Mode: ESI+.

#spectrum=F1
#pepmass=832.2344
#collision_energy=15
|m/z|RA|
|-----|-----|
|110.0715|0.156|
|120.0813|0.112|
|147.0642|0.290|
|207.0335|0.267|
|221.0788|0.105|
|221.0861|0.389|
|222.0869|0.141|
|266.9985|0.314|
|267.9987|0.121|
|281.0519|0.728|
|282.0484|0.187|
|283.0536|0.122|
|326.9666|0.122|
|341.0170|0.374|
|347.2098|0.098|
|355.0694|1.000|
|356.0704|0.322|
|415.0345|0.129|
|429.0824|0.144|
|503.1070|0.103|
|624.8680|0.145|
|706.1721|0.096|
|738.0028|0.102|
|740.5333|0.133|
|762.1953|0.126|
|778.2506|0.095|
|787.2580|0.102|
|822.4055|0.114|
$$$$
Fragments with one fitting formula: 120.0813 C8H10N+, 110.0715 C5H8N3+. The spectrum may be mixed. RT 777 s.

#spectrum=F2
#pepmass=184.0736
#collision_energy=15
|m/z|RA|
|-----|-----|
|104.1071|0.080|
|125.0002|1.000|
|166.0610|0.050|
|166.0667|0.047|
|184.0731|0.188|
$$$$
Best ion formula, uncertain: C5H15NO4P+. A better scan would help confirm this. Confidence 0.88. RT 799 s.
Structure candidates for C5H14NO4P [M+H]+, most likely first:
0.21 Phosphocholine, C[N+](C)(C)CCOP(=O)([O-])O
0.79 none of these
Peaks:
m/z 184.0731 C5H15NO4P+ precursor
m/z 125.0002 C2H6O4P+
m/z 104.1071 C5H14NO+

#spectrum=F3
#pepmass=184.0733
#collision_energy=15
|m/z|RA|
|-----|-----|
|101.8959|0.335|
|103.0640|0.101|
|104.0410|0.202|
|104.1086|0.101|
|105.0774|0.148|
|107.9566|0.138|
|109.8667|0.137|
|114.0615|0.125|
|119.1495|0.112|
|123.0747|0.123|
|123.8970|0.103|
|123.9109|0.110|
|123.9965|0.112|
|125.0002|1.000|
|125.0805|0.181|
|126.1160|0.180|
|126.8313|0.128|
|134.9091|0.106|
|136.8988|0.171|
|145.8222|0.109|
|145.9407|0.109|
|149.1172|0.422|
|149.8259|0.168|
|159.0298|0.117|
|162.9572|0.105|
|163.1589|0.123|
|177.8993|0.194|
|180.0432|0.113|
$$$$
Ion formula C5H15NO4P+; adduct and structure open. A better scan would help confirm this. Much of the strong signal is not assigned to this ion. RT 817 s.

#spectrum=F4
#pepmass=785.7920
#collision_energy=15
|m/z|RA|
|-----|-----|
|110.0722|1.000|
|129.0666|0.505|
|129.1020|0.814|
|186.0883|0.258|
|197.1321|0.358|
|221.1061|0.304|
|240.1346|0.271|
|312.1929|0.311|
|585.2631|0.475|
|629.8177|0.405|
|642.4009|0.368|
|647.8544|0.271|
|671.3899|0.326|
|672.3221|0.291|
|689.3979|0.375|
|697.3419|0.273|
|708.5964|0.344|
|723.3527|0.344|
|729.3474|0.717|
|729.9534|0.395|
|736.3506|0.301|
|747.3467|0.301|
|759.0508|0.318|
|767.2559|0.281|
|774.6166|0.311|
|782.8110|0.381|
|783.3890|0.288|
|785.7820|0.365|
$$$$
Fragments with one fitting formula: 129.0666 C5H9N2O2+, 110.0722 C5H8N3+. The spectrum may be mixed. RT 838 s.

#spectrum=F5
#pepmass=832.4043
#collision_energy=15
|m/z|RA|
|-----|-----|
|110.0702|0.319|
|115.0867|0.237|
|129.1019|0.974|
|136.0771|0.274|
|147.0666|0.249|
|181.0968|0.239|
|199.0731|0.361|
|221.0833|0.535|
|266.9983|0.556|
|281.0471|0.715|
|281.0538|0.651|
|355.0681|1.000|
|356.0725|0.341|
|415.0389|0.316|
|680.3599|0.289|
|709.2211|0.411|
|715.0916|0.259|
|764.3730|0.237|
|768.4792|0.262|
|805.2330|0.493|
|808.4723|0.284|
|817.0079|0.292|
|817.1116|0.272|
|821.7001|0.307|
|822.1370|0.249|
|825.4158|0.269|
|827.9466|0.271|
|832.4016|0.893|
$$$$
Fragments with one fitting formula: 115.0867 C5H11N2O+. The spectrum may be mixed. RT 839 s.

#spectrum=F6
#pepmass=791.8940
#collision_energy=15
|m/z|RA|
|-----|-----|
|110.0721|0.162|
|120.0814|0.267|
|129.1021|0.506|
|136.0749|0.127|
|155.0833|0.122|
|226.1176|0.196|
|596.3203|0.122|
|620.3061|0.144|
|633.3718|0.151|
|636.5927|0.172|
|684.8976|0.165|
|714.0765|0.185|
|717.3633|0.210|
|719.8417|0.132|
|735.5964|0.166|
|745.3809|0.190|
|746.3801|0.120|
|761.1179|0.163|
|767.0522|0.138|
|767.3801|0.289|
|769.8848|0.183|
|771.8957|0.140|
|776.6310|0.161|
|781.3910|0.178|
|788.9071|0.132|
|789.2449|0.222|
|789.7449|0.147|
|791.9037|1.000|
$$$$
Fragments with one fitting formula: 120.0814 C8H10N+, 110.0721 C5H8N3+. The spectrum may be mixed. RT 861 s.

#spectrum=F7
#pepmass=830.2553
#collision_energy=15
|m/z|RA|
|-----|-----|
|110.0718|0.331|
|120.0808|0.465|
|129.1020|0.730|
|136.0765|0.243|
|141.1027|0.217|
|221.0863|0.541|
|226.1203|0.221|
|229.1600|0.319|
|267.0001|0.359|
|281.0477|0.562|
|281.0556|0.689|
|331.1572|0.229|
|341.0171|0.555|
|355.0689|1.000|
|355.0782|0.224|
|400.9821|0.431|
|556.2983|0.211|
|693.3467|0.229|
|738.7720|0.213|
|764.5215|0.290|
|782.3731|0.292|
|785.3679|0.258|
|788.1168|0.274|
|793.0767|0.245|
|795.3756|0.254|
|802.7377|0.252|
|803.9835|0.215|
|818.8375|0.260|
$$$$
Fragments with one fitting formula: 141.1027 C7H13N2O+, 136.0765 C8H10NO+, 120.0808 C8H10N+, 110.0718 C5H8N3+. The spectrum may be mixed. RT 877 s.

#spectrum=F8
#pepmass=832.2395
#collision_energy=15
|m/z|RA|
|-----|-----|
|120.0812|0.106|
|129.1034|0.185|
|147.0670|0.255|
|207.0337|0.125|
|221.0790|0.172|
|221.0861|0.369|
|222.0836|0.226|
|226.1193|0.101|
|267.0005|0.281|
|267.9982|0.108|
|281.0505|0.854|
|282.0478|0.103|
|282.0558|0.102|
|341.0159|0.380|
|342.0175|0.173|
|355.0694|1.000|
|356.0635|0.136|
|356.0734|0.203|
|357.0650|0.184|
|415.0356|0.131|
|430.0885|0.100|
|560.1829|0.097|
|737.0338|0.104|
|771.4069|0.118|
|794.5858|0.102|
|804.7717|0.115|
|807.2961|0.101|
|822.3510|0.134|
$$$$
Fragments with one fitting formula: 147.0670 C7H7N4+, 120.0812 C8H10N+. The spectrum may be mixed. RT 898 s.

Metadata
Acquired on: Waters SYNAPT G2-S
